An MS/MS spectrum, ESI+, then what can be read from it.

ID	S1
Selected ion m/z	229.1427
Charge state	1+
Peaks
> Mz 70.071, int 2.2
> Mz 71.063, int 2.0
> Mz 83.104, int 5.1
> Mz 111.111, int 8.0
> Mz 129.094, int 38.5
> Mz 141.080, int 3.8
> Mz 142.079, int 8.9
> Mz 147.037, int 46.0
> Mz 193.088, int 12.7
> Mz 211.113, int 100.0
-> Ion formula probably C12H21O4+. A better scan would help confirm this. Much of the strong signal is not assigned to this ion. RT 5.2 min.

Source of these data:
Sample origin: Homo sapiens
Acquired on: LTQ Orbitrap Velos (Thermo Scientific)
Material: maternal plasma
Data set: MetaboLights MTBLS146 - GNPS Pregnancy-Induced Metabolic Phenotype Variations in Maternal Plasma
Tags: Homo sapiens
